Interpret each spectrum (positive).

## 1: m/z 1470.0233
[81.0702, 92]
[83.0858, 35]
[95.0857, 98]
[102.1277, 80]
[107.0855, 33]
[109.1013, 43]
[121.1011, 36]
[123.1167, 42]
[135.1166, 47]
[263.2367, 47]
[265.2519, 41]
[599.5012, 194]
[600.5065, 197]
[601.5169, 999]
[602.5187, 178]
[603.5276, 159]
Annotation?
Composition C81H148NO17P2+; not identified further. The selected precursor is its M+1 isotope peak. Eluted at 1077 s. CE 25.

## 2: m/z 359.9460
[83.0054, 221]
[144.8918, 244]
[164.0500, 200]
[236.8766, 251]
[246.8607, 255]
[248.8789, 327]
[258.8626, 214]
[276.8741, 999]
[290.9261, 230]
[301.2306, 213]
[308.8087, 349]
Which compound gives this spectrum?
Reads as inorganic or metal-containing ion. Eluted at 1305 s. CE 25.

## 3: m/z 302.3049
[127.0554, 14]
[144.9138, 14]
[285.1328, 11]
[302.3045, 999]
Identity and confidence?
Composition C18H40NO2+; not identified further. Eluted at 1218 s. CE 25.

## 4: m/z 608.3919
[133.0859, 249] "C6H13O3+"
[184.0731, 999] "C5H15NO4P+"
[187.9354, 165]
[274.0658, 158]
[301.2036, 246] "C19H27NO2+•"
[301.2394, 440] "C17H33O4+"
[311.2572, 368]
[316.9904, 163]
[337.2706, 219]
[429.8714, 159]
[440.2035, 177] "C18H35NO9P+"
[495.2656, 208]
[496.2683, 910] "C22H43NO9P+"
[552.3223, 286]
[573.4848, 314]
[608.3948, 163] "C30H59NO9P+ precursor"
What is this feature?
Tentative composition C30H59NO9P+. The call may need more than this one scan. Eluted at 1306 s. CE 25.

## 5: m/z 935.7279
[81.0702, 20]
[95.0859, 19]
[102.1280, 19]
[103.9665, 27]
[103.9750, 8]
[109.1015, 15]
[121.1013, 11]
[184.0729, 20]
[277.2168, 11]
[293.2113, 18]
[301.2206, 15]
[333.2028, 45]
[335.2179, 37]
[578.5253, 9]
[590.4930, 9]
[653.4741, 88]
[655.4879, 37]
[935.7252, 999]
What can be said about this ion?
Small ions: 121.1013 C9H13+, 109.1015 C8H13+, 102.1280 C6H16N+, 95.0859 C7H11+, 81.0702 C6H9+. The spectrum may be mixed. Eluted at 1250 s. CE 25.

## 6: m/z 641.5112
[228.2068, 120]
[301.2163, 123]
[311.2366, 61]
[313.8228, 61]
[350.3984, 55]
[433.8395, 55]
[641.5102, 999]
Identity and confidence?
Composition C39H70NaO5+; not identified further. This ion alone may not settle the call. Eluted at 1248 s. CE 25.

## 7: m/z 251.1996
[81.0704, 276] "C6H9+"
[93.0701, 165] "C7H9+"
[95.0859, 310] "C7H11+"
[98.9846, 279]
[107.0855, 207] "C8H11+"
[109.1010, 207] "C8H13+"
[113.0960, 187] "C7H13O+"
[121.1009, 249] "C9H13+"
[127.1115, 165] "C8H15O+"
[133.1008, 200] "C10H13+"
[135.0799, 191] "C9H11O+"
[135.1165, 173] "C10H15+"
[149.0960, 157] "C10H13O+"
[215.1783, 231]
[223.9754, 310]
[233.1904, 279] "C16H25O+ (loss of H2O)"
[241.9870, 999]
[251.2005, 981] "C16H27O2+ precursor"
Identity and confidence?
Composition C16H27O2+; not identified further. Eluted at 1123 s. CE 25.

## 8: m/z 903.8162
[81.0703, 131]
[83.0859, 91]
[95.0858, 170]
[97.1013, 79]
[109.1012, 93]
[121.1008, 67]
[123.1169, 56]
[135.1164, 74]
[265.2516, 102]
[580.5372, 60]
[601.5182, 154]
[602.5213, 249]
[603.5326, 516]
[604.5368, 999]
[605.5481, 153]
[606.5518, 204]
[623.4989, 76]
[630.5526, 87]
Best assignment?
Composition C57H108NO6+; not identified further. The selected precursor is its M+1 isotope peak. Eluted at 1222 s. CE 25.

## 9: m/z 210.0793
[88.0760, 75] "C4H10NO+"
[106.0865, 285] "C4H12NO2+"
[111.0915, 21]
[118.0864, 52] "C5H12NO2+ (loss of C2H4O2S)"
[125.1072, 29]
[139.1229, 82]
[167.1546, 148]
[168.0300, 30]
[192.1028, 21]
[192.1220, 31]
[210.0793, 999] "C7H16NO4S+ precursor"
Which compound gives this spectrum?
Tentative composition C7H16NO4S+. The call may need more than this one scan. The spectrum may be mixed. Eluted at 1300 s. CE 25.
Ranked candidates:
0.14 3-[bis(2-hydroxyethyl)amino]propane-1-sulfonic acid, O=S(=O)(O)CCCN(CCO)CCO as [M+H-H2O]+
0.03 3[N-Morpholino]propane sulfonic acid, O=S(=O)(O)CCCN1CCOCC1 as [M+H]+
0.83 none of these

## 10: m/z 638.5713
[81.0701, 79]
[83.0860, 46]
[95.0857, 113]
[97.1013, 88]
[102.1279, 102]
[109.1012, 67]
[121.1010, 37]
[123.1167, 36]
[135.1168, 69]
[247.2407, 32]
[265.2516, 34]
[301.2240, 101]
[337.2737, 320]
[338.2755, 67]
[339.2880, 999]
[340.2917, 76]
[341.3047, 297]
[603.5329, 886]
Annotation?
Composition C39H76NO5+; not identified further. Eluted at 1105 s. CE 25.

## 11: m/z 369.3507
[81.0703, 390] "C6H9+"
[95.0856, 398] "C7H11+"
[109.1011, 255] "C8H13+"
[117.9260, 280]
[147.1168, 352] "C11H15+"
[161.1324, 419] "C12H17+"
[206.7855, 304]
[301.2396, 677]
[369.3508, 999] "C27H45+ precursor"
What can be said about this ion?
Tentative composition C27H45+. Eluted at 1255 s. CE 25.

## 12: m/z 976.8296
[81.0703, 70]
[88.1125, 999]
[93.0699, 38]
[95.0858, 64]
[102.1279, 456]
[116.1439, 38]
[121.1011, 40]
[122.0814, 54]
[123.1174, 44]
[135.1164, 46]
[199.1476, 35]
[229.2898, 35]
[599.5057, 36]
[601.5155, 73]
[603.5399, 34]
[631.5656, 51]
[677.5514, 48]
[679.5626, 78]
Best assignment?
Small ions: 122.0814 C4H12NO3+, 102.1279 C6H16N+, 95.0858 C7H11+, 88.1125 C5H14N+, 81.0703 C6H9+. Eluted at 1136 s. CE 25.

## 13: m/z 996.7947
[79.0547, 102] "C6H7+"
[81.0703, 145] "C6H9+"
[88.1125, 613] "C5H14N+"
[91.0550, 129] "C7H7+"
[93.0701, 158] "C7H9+"
[95.0858, 265] "C7H11+"
[102.1279, 999] "C6H16N+"
[105.0700, 136] "C8H9+"
[107.0859, 107] "C8H11+"
[109.1010, 124] "C8H13+"
[111.0919, 381]
[121.1007, 115] "C9H13+"
[131.0852, 88] "C10H11+"
[140.0681, 155] "C5H11NNaO2+"
[145.1006, 97] "C11H13+"
[184.0737, 203] "C10H11NNaO+"
[256.8815, 89]
[651.5327, 198] "C41H72NaO4+"
Which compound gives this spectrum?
Tentative composition C63H107NNaO6+. This ion alone may not settle the call. Eluted at 1252 s. CE 25.

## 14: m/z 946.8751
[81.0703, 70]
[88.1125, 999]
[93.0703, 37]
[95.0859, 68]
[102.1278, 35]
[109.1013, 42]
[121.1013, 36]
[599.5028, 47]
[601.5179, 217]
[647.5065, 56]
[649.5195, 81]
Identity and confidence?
Small ions: 95.0859 C7H11+, 88.1125 C5H14N+, 81.0703 C6H9+. Eluted at 1087 s. CE 25.

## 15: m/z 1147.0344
[81.0703, 164] "C6H9+"
[83.0859, 91] "C6H11+"
[91.0545, 69] "C7H7+"
[95.0857, 174] "C7H11+"
[97.1015, 85] "C7H13+"
[109.1013, 92] "C8H13+"
[119.0854, 69] "C9H11+"
[121.1012, 70] "C9H13+"
[133.1011, 92] "C10H13+"
[203.1791, 221] "C15H23+"
[269.2251, 142]
[287.2360, 140]
[337.2729, 175] "C21H37O3+"
[489.5015, 130]
[563.5381, 169]
[623.5024, 271]
[825.7678, 999] "C55H101O4+"
[849.7686, 185] "C57H101O4+"
What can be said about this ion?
Likely formula C75H132O6 ([M+NH4]+, ion C75H136NO6+). Class: Glycerolipids. Eluted at 1086 s. CE 25.

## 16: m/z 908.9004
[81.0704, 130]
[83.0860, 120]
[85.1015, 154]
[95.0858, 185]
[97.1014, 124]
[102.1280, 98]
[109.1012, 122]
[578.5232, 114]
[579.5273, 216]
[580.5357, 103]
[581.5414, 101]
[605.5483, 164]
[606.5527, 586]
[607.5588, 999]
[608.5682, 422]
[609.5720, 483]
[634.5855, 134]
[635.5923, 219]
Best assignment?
Small ions: 109.1012 C8H13+, 102.1280 C6H16N+, 97.1014 C7H13+, 95.0858 C7H11+, 85.1015 C6H13+, 83.0860 C6H11+, 81.0704 C6H9+. The spectrum may be mixed. Eluted at 1083 s. CE 25.

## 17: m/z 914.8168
[81.0702, 423] "C6H9+"
[83.0858, 262] "C6H11+"
[88.1126, 721]
[95.0859, 419] "C7H11+"
[97.1016, 205] "C7H13+"
[109.1010, 219] "C8H13+"
[121.1013, 222] "C9H13+"
[144.9197, 137]
[265.2509, 126]
[277.2157, 142] "C18H29O2+"
[301.2084, 125]
[301.2429, 198]
[355.4195, 130]
[599.5019, 339] "C39H67O4+"
[601.5161, 999]
[603.5309, 217]
[615.5278, 851]
[617.5505, 957] "C40H73O4+"
What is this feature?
Composition C58H108NO6+; not identified further. Eluted at 1149 s. CE 25.

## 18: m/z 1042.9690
[81.0703, 236] "C6H9+"
[83.0859, 171] "C6H11+"
[95.0858, 295] "C7H11+"
[97.1014, 159] "C7H13+"
[109.1012, 220] "C8H13+"
[111.1168, 84] "C8H15+"
[121.1012, 83] "C9H13+"
[123.1168, 108] "C9H15+"
[263.2362, 93]
[433.4394, 130] "C30H57O+"
[575.5017, 999]
[603.5342, 494] "C39H71O4+"
[659.5963, 117] "C43H79O4+"
[715.6594, 122] "C47H87O4+"
[743.6897, 998] "C49H91O4+"
[745.7053, 819] "C49H93O4+"
[769.7052, 812] "C51H93O4+"
[771.7197, 133]
Which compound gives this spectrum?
Composition C67H128NO6+; not identified further. Class: Glycerolipids. Eluted at 1077 s. CE 25.

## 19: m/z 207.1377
[94.1201, 377]
[121.1013, 473] "C9H13+ (loss of C4H6O2)"
[133.1010, 733] "C10H13+ (loss of C3H6O2)"
[147.1171, 506] "C11H15+ (loss of C2H4O2)"
[161.0960, 857] "C11H13O+ (loss of C2H6O)"
[161.1331, 505] "C12H17+ (loss of CH2O2)"
[182.2119, 394]
[189.0909, 438]
[189.1637, 999]
[207.1378, 989] "C13H19O2+ precursor"
What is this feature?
Composition C13H19O2+; not identified further. The spectrum may be mixed. Eluted at 1293 s. CE 25.

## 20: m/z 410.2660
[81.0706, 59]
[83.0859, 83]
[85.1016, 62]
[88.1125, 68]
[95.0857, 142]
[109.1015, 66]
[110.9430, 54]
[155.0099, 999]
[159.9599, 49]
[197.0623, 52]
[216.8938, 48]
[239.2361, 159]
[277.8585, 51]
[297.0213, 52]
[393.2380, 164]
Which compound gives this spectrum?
Small ions: 109.1015 C8H13+, 95.0857 C7H11+, 88.1125 C5H14N+, 85.1016 C6H13+, 83.0859 C6H11+, 81.0706 C6H9+. Eluted at 1184 s. CE 25.

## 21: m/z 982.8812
[81.0702, 43] "C6H9+"
[88.1125, 244]
[102.1279, 999]
[109.1014, 34]
[111.0918, 177]
[184.0726, 51]
[575.4991, 38]
Best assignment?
Tentative composition C63H116NO6+. This scan alone may not settle the call. Eluted at 1250 s. CE 25.

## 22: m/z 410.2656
[81.0701, 106] "C6H9+"
[95.0857, 131] "C7H11+"
[98.9842, 59] "H4O4P+"
[109.1015, 60] "C8H13+"
[155.0100, 999] "C3H8O5P+"
[239.2371, 163] "C16H31O+"
[301.2177, 122]
[306.3553, 68]
[393.2383, 191]
Best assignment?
Tentative composition C19H41NO6P+. This scan alone may not settle the call. Eluted at 1304 s. CE 25.
Ranked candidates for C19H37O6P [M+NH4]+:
0.30 CPA(16:0/0:0), CCCCCCCCCCCCCCCC(=O)OCC1COP(=O)(O)O1
0.70 none of these

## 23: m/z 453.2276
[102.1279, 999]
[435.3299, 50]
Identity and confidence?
Tentative formulas, best first: C28H29N4O2+ (score 0.60, explains 76%). Top candidate: [M+H]+ of C28H28N4O2. Small ions: 102.1279 C6H16N+. Eluted at 1114 s. CE 25.

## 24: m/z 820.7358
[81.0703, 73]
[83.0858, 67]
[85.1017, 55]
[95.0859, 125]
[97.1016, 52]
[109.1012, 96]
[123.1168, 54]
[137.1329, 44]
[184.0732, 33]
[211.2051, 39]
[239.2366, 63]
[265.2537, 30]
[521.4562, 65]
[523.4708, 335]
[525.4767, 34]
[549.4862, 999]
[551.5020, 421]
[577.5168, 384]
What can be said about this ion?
Composition C51H98NO6+; not identified further. Eluted at 1125 s. CE 25.

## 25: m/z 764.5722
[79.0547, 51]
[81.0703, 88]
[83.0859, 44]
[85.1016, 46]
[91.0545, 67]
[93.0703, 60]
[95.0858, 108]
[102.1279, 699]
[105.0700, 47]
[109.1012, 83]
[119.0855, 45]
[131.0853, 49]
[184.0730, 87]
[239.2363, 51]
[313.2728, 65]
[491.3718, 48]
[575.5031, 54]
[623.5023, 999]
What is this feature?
Small ions: 109.1012 C8H13+, 102.1279 C6H16N+, 95.0858 C7H11+, 93.0703 C7H9+, 91.0545 C7H7+, 81.0703 C6H9+, 79.0547 C6H7+. Eluted at 1249 s. CE 25.

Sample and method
Species: Mus musculus
MS platform: Thermo Q Exactive Plus Orbitrap
Study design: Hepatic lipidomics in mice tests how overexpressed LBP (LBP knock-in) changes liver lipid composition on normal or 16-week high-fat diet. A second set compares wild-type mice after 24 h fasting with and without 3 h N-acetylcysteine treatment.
Method: positive mode, reversed phase C18
Material: liver
Genotype: wild type
Treatment: 24 h fasting, no NAC
Sample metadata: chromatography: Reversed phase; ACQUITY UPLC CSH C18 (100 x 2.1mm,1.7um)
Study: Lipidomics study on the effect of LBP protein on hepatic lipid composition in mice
